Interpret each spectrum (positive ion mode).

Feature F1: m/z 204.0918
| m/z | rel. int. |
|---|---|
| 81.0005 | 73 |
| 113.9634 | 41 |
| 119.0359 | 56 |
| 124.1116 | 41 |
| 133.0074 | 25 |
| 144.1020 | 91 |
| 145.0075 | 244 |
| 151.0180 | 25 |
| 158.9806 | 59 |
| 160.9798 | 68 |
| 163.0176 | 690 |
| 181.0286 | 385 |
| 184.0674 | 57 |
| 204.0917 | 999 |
Low-mass fragments fit 144.1020 C7H14NO2+, 124.1116 C8H14N+. Observed at 1.5 min.

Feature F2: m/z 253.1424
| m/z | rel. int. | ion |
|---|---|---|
| 57.0703 | 113 | C4H9+ |
| 67.0544 | 46 | C5H7+ |
| 69.0336 | 999 | C4H5O+ |
| 78.0440 | 31 |  |
| 81.0699 | 326 | C6H9+ |
| 95.0854 | 63 | C7H11+ |
| 104.1066 | 243 |  |
| 109.1013 | 39 |  |
| 121.1015 | 36 |  |
| 132.1024 | 35 |  |
| 136.0617 | 130 |  |
| 136.0761 | 31 |  |
| 149.0118 | 31 |  |
| 152.0700 | 27 |  |
| 161.0295 | 384 |  |
| 207.0710 | 57 |  |
| 209.0566 | 32 |  |
| 229.0041 | 34 |  |
| 229.9274 | 41 |  |
| 235.0266 | 40 |  |
| 235.1074 | 33 |  |
| 253.1455 | 144 | precursor |
Tentative composition C14H21O4+. This spectrum alone may not be enough to confirm it. (p = 0.74). Observed at 1.6 min.

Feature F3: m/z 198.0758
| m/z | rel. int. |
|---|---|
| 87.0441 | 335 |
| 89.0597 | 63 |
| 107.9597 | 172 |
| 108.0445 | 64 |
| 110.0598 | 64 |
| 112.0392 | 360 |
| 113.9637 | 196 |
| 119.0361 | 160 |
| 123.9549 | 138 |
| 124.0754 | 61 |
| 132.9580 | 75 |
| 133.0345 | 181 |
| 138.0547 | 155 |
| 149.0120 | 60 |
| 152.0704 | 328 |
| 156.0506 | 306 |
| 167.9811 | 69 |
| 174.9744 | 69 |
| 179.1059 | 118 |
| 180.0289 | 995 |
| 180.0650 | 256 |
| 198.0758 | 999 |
Tentative composition C9H12NO4+. This scan alone may not settle the call. Observed at 1.7 min.

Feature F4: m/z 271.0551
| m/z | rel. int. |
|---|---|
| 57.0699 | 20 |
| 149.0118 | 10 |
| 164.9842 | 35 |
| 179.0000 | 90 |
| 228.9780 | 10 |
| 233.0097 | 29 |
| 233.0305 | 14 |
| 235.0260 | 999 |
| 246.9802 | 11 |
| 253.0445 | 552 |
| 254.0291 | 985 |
Precursor loses NH3 to 254.0291, H2O to 253.0445. Observed at 1.8 min.

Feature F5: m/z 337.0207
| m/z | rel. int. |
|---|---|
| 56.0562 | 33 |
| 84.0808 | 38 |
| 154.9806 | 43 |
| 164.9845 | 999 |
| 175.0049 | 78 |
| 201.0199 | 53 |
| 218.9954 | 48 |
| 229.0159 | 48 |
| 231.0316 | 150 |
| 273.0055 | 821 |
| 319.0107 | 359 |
Precursor loses H2O to 319.0107, CH2O2 + H2O to 273.0055. Ranked ion formulas (unconfirmed): C13H10N2O7P+ (86% of fragment height). Observed at 2.0 min.

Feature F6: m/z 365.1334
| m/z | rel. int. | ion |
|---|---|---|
| 59.0073 | 50 |  |
| 81.0337 | 85 | C5H5O+ |
| 85.9344 | 49 |  |
| 96.0447 | 55 | C5H6NO+ |
| 130.0654 | 124 | C9H8N+ |
| 138.0553 | 422 | C7H8NO2+ |
| 146.0600 | 64 | C9H8NO+ |
| 166.0496 | 102 | C8H8NO3+ |
| 175.0872 | 60 | C10H11N2O+ |
| 184.0605 | 576 | C8H10NO4+ |
| 202.0706 | 221 | C8H12NO5+ |
| 203.0815 | 999 | C11H11N2O2+ |
| 231.0773 | 67 | C12H11N2O3+ |
| 236.0666 | 61 |  |
| 245.0917 | 91 | C13H13N2O3+ |
| 253.0973 | 80 | C15H13N2O2+ |
| 299.1021 | 225 | C16H15N2O4+ |
| 301.1161 | 61 |  |
| 319.1287 | 89 | C16H19N2O5+ |
| 329.1119 | 253 | C17H17N2O5+ |
| 347.1236 | 337 | C17H19N2O6+ |
| 365.1339 | 491 | precursor |
Tentative composition C17H21N2O7+. (p = 0.73). Observed at 2.1 min.

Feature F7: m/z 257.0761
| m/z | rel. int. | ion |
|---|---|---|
| 53.0674 | 13 |  |
| 56.0498 | 21 |  |
| 57.0701 | 15 |  |
| 70.0653 | 17 |  |
| 84.0805 | 26 |  |
| 91.0468 | 20 |  |
| 98.0599 | 67 | C5H8NO+ |
| 128.0707 | 21 |  |
| 141.0662 | 18 |  |
| 149.0123 | 30 |  |
| 165.0683 | 16 |  |
| 194.0450 | 25 |  |
| 195.0398 | 64 | C8H7N2O4+ |
| 196.0235 | 109 | C8H6NO5+ |
| 211.1087 | 29 |  |
| 211.1448 | 19 |  |
| 239.0663 | 511 | C10H11N2O5+ |
| 239.1031 | 20 |  |
| 240.0500 | 999 | C10H10NO6+ |
| 240.0743 | 34 |  |
Tentative composition C10H13N2O6+. (p = 0.79). Observed at 2.1 min.

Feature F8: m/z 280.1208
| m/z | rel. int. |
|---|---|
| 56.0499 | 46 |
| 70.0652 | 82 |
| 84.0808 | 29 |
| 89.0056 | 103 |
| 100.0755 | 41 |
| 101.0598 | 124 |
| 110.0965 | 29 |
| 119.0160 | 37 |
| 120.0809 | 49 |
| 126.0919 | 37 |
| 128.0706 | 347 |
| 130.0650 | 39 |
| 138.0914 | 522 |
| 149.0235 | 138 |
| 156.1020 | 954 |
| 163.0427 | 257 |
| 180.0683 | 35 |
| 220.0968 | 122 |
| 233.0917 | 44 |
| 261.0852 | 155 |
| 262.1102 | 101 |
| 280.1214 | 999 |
Precursor loses H2O to 262.1102. Ranked ion formulas (unconfirmed): C11H22NO5S+ (86% of fragment height). The first would be C11H21NO5S as [M+H]+. Assuming C11H22NO5S+: assigned ions: 262.1102 C11H20NO4S+, 163.0427 C6H11O3S+, 156.1020 C8H14NO2+, 149.0235 C8H5O3+, 138.0914 C8H12NO+, 130.0650 C9H8N+, 128.0706 C6H10NO2+, 120.0809 C8H10N+, 101.0598 C5H9O2+, 100.0755 C5H10NO+, 89.0056 C3H5OS+, 70.0652 C4H8N+, 56.0499 C3H6N+. Observed at 2.2 min.

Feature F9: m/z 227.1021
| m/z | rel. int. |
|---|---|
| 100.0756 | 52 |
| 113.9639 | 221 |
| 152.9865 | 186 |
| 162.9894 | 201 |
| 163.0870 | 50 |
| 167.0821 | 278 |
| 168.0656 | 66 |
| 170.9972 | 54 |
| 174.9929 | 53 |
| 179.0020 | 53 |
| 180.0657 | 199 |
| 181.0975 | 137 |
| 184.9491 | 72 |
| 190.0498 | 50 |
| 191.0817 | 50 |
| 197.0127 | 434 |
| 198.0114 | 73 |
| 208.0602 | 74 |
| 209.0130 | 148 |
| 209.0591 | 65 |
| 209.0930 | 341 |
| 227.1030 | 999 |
Tentative composition C10H15N2O4+. Observed at 2.2 min.

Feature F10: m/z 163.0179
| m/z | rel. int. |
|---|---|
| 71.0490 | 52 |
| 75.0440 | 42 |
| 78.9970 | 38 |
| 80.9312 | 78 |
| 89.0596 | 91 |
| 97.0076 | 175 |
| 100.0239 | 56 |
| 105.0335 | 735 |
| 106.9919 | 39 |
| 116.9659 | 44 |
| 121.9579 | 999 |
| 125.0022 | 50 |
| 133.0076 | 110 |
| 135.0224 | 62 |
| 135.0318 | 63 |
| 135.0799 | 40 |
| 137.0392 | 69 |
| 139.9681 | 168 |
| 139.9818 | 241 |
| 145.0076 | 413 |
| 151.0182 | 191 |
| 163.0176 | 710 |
Precursor loses H2O to 145.0076, CH2O to 133.0076. Low-mass fragments fit 71.0490 C4H7O+. Observed at 2.3 min.

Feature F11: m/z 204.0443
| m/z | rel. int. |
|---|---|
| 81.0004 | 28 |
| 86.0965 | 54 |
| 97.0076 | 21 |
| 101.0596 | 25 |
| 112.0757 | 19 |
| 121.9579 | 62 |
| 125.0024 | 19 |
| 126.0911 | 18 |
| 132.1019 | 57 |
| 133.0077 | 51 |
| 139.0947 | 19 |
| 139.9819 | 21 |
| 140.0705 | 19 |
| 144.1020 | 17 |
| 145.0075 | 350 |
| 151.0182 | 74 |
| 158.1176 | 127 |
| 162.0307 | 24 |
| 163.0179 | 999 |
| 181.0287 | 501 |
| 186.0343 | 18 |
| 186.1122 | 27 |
No annotation. Observed at 2.3 min.

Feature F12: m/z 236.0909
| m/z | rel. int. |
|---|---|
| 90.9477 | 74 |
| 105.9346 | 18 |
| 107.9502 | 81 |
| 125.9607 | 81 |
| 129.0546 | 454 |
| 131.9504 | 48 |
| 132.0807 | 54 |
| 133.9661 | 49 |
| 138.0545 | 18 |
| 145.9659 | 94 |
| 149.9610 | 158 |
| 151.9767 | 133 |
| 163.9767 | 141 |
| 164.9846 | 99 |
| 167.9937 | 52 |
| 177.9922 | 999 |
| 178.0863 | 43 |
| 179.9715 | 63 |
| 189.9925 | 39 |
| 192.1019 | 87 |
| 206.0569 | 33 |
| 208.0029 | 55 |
The ion is C12H14NO4+. Another ion of the same compound would help confirm this. Some main peaks are unassigned, so the spectrum may be mixed. Observed at 2.4 min.

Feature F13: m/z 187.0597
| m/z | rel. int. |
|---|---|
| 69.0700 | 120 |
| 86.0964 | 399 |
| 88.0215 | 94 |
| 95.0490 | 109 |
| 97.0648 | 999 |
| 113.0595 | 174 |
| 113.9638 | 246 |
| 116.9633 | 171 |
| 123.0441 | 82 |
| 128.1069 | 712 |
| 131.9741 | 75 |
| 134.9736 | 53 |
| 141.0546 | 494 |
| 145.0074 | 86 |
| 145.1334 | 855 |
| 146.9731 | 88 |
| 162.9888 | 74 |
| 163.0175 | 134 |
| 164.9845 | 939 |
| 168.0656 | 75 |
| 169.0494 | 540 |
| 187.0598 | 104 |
Precursor loses H2O to 169.0494, CH2O2 to 141.0546, C2H2O3 to 113.0595. Low-mass fragments fit 141.0546 C7H9O3+, 123.0441 C7H7O2+, 113.0595 C6H9O2+, 97.0648 C6H9O+, 95.0490 C6H7O+, 69.0700 C5H9+. Observed at 2.5 min.

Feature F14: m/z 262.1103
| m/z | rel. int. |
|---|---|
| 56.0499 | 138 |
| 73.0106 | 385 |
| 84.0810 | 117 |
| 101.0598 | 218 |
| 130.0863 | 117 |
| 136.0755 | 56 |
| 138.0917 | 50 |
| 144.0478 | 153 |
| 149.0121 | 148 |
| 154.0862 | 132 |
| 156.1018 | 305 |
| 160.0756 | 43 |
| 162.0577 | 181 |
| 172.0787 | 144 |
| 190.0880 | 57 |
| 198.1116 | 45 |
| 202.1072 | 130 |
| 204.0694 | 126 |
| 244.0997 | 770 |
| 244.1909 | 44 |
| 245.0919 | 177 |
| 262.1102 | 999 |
Precursor loses H2O to 244.0997. Ranked ion formulas (unconfirmed): C11H20NO4S+ (84% of fragment height). The first would be C11H19NO4S as [M+H]+. Assuming C11H20NO4S+: fragment formulas: 244.0997 C11H18NO3S+, 204.0694 C8H14NO3S+, 202.1072 C9H16NO4+, 198.1116 C10H16NO3+, 172.0787 C8H14NOS+, 162.0577 C6H12NO2S+, 160.0756 C10H10NO+, 156.1018 C8H14NO2+, 154.0862 C8H12NO2+, 144.0478 C6H10NOS+, 138.0917 C8H12NO+, 136.0755 C8H10NO+, 130.0863 C6H12NO2+, 101.0598 C5H9O2+, 84.0810 C5H10N+, 73.0106 C3H5S+, 56.0499 C3H6N+. Observed at 2.5 min.

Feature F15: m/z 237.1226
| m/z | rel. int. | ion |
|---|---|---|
| 57.0338 | 21 | C3H5O+ |
| 71.0492 | 46 | C4H7O+ |
| 86.0599 | 39 | C4H8NO+ |
| 87.0440 | 104 | C4H7O2+ |
| 104.0707 | 45 | C4H10NO2+ |
| 106.0651 | 31 | C7H8N+ |
| 131.0016 | 65 |  |
| 133.0759 | 80 | C8H9N2+ |
| 137.0234 | 21 | C7H5O3+ |
| 149.0120 | 45 |  |
| 149.9609 | 28 |  |
| 151.0865 | 22 | C8H11N2O+ |
| 151.9767 | 25 |  |
| 156.0807 | 32 | C11H10N+ |
| 158.0960 | 43 | C11H12N+ |
| 163.9765 | 30 |  |
| 167.0446 | 24 | C7H7N2O3+ |
| 177.9922 | 162 |  |
| 192.1019 | 31 | C11H14NO2+ |
| 201.1021 | 134 | C12H13N2O+ |
| 219.1127 | 89 | C12H15N2O2+ |
| 237.1232 | 999 | precursor |
Ion C12H17N2O3+, likely [M+H]+ of C12H16N2O3; structure open. This scan alone may not settle the call. (p = 0.81). Observed at 2.5 min.
Chance of each structure for C12H16N2O3 [M+H]+: Ala-phe, CC(N)C(=O)NC(Cc1ccccc1)C(=O)O: 0.28; beta-Ala-Phe, NCCC(=O)NC(Cc1ccccc1)C(=O)O: 0.17; not listed: 0.55

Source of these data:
Species: Equus quagga boehmi
MS platform: Q Exactive
This injection: extract: 50% methanol; material: feces; method: LC-MS/MS, Q Exactive, DDA
Project: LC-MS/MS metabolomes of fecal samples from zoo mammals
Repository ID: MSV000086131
